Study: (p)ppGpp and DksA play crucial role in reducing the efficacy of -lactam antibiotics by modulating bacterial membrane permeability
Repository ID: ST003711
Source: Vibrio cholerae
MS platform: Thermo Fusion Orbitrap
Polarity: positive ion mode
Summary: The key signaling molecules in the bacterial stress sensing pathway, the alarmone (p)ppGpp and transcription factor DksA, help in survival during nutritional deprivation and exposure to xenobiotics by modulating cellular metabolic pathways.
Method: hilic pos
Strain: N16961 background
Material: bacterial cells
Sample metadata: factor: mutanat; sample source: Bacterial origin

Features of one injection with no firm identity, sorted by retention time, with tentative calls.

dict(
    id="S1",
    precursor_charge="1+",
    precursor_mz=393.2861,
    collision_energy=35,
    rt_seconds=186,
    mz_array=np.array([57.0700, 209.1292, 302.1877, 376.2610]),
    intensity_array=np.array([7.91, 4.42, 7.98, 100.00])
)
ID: [M+NH4]+ of C21H33N3O3; a weak lead is CC(C)(C)C(=O)Nc1cc(NC(=O)C(C)(C)C)cc(NC(=O)C(C)(C)C)c1 or something close to it. Class: Benzene and substituted derivatives.
Fragment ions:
  m/z 57.0700 C4H9+
  m/z 209.1292 C11H17N2O2+ (loss of C10H20N2O)
  m/z 376.2610 C21H34N3O3+ (loss of NH3)
Structure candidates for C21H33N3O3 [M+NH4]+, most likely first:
  CC(C)(C)C(=O)Nc1cc(NC(=O)C(C)(C)C)cc(NC(=O)C(C)(C)C)c1: 36%
  other: 64%

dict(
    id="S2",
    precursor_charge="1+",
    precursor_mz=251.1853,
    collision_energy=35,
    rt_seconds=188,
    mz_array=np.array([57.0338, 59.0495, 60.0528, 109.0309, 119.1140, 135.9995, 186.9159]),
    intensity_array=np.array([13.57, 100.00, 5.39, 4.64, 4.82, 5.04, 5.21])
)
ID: [M+H]+ of C12H26O5; a weak lead is Tetrapropylene glycol, CC(O)COC(C)COC(C)COC(C)CO or something close to it. Class: Organooxygen compounds.
Fragment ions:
  m/z 57.0338 C3H5O+ (loss of C9H22O4)
  m/z 59.0495 C3H7O+ (loss of C9H20O4)
Structure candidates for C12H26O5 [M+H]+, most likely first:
  Tetrapropylene glycol, CC(O)COC(C)COC(C)COC(C)CO: 31%
  CC(O)COC(C)COCC(C)OCC(C)O: 5%
  1-[2-[2-(2-hydroxypropoxy)propoxy]propoxy]propan-2-ol, CC(O)COCC(C)OCC(C)OCC(C)O: 5%
  CC(O)COCC(C)OC(C)COCC(C)O: 5%
  other: 54%

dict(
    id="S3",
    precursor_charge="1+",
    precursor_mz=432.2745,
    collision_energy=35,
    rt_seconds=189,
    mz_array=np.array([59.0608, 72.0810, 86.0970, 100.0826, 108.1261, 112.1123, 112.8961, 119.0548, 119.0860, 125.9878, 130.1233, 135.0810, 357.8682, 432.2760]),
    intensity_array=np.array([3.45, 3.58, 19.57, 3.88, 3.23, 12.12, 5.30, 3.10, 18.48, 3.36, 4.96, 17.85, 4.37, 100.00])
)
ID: Ion C25H38NO5+, likely [M+H]+ of C25H37NO5; structure open. Class: Benzene and substituted derivatives. A better scan would help confirm this.
Fragment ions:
  m/z 72.0810 C4H10N+
  m/z 86.0970 C5H12N+
  m/z 112.1123 C7H14N+
  m/z 119.0860 C9H11+
  m/z 130.1233 C7H16NO+
  m/z 135.0810 C9H11O+
  m/z 432.2760 C25H38NO5+ (precursor)
Structure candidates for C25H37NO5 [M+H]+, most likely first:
  CCN(CC)CC(O)COc1ccc(C(C)(C)c2ccc(OCC(O)CO)cc2)cc1 (in silico): 16%
  other: 84%

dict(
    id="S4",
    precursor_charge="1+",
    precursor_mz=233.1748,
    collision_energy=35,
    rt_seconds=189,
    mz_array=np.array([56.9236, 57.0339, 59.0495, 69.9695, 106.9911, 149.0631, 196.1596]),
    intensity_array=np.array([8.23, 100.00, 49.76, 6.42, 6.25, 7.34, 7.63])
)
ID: Best ion formula, uncertain: C12H25O4+.
Fragment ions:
  m/z 57.0339 C3H5O+ (loss of C9H20O3)
  m/z 59.0495 C3H7O+ (loss of C9H18O3)
Structure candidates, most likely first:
  Tetrapropylene glycol, CC(O)COC(C)COC(C)COC(C)CO as [M+H-H2O]+: 13%
  3-[3-(3-prop-2-enoxypropoxy)propoxy]propan-1-ol, C=CCOCCCOCCCOCCCO as [M+H]+: 5%
  other: 82%

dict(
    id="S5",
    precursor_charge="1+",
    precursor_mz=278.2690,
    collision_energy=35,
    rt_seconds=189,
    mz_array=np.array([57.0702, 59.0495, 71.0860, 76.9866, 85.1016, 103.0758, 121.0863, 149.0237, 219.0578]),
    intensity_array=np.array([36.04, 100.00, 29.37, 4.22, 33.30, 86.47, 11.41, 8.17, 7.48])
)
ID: [M+NH4]+ of C15H32O3; a weak lead is 1-[2-(2-methoxyethoxy)ethoxy]decane, CCCCCCCCCCOCCOCCOC or something close to it. Class: Organooxygen compounds.
Fragment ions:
  m/z 57.0702 C4H9+
  m/z 59.0495 C3H7O+
  m/z 71.0860 C5H11+
  m/z 85.1016 C6H13+ (loss of C9H23NO3)
  m/z 103.0758 C5H11O2+ (loss of C10H25NO)
  m/z 121.0863 C5H13O3+ (loss of C10H23N)
Structure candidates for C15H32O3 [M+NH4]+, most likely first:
  1-[2-(2-methoxyethoxy)ethoxy]decane, CCCCCCCCCCOCCOCCOC: 52%
  2-(1-decoxypropan-2-yloxy)ethanol, CCCCCCCCCCOCC(C)OCCO: 4%
  other: 44%

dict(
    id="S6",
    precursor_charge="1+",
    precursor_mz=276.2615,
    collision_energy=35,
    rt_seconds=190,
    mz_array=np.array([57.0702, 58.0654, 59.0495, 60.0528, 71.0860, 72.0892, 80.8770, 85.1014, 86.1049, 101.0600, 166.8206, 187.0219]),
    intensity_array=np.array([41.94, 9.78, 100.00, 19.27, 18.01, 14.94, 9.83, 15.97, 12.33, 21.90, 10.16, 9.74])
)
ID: Ion C16H35O3+, likely [M+H]+ of C16H34O3; structure open. The selected precursor is its M+1 isotope peak.

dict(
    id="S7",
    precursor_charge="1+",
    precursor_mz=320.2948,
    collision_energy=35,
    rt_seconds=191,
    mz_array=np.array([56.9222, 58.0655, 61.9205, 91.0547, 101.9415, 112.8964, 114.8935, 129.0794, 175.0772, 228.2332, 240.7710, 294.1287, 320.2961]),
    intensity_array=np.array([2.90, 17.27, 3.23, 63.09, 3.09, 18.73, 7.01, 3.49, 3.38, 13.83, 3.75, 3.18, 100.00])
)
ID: Ion C21H38NO+, likely [M]+ of C21H38NO; structure open. Class: Benzene and substituted derivatives. A better scan would help confirm this.
Fragment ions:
  m/z 58.0655 C3H8N+
  m/z 91.0547 C7H7+
  m/z 228.2332 C14H30NO+ (loss of C7H8)
  m/z 320.2961 C21H38NO+ (precursor)
Structure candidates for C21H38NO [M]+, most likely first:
  benzyl-(12-hydroxydodecyl)-dimethylazanium, C[N+](C)(CCCCCCCCCCCCO)Cc1ccccc1: 43%
  benzyl-(2-hydroxydodecyl)-dimethylazanium, CCCCCCCCCCC(O)C[N+](C)(C)Cc1ccccc1: 11%
  benzyl-(11-hydroxydodecyl)-dimethylazanium, CC(O)CCCCCCCCCC[N+](C)(C)Cc1ccccc1: 9%
  other: 37%

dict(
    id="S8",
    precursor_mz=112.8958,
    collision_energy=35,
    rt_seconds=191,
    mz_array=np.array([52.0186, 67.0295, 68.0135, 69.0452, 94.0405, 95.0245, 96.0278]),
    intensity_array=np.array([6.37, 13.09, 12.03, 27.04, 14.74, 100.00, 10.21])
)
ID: No confident match or formula. The spectrum may be mixed.
